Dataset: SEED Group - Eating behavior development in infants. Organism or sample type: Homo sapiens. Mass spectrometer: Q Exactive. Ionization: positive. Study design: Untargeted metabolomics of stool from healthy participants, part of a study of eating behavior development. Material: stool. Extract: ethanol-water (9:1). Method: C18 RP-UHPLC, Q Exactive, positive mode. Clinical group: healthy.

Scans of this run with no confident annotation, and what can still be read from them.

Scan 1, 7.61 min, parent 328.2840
67.0545 [17] "C5H7+"
71.0858 [58] "C5H11+"
81.0700 [32] "C6H9+"
95.0855 [30] "C7H11+"
99.0804 [60] "C6H11O+"
109.1012 [14] "C8H13+"
123.1167 [10] "C9H15+"
147.1168 [48] "C11H15+ loss of C8H23NO3"
163.1482 [10] "C12H19+ loss of C7H19NO3"
165.1274 [16] "C11H17O+ loss of C8H21NO2"
243.2106 [22] "C18H27+ loss of CH11NO3"
261.2209 [25] "C18H29O+ loss of CH9NO2"
279.2314 [100] "C18H31O2+ loss of CH7NO"
311.2573 [20] "C19H35O3+ loss of NH3"
What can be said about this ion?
Likely formula C19H34O3 ([M+NH4]+, ion C19H38NO3+). Confidence 0.89.

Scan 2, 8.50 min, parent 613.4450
59.0496 [18] "C3H7O+"
73.0650 [17] "C4H9O+"
87.0442 [6] "C4H7O2+"
89.0596 [14]
101.0595 [6] "C5H9O2+"
133.0856 [7]
413.2662 [100] "C24H38NaO4+"
414.2704 [9]
613.4413 [90] "C36H62NaO6+ precursor"
Which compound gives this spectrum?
Tentatively cholic acid-C12:0, CCCCCCCCCCCC(=O)OC1CCC2(C)C(C1)CC(O)C1C2CC(O)C2(C)C(C(C)CCC(=O)O)CCC12 or a related isomer (C36H62O6, [M+Na]+). Another ion of the same compound would help confirm this. Confidence 0.58.

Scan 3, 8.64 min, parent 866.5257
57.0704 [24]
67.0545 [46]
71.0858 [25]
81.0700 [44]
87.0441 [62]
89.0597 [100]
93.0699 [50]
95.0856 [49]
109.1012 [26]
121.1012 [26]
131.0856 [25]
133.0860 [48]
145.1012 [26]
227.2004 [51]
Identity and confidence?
Small ions: 145.1012 C11H13+, 131.0856 C10H11+, 109.1012 C8H13+, 95.0856 C7H11+, 93.0699 C7H9+, 89.0597 C4H9O2+, 87.0441 C4H7O2+, 81.0700 C6H9+, 71.0858 C5H11+, 67.0545 C5H7+, 57.0704 C4H9+.

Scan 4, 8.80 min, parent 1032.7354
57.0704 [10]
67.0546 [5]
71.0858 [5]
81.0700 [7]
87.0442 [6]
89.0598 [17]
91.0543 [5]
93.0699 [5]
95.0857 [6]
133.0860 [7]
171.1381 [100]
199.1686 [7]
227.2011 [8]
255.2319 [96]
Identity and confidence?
Small ions: 95.0857 C7H11+, 89.0598 C4H9O2+, 87.0442 C4H7O2+, 81.0700 C6H9+, 71.0858 C5H11+, 57.0704 C4H9+.
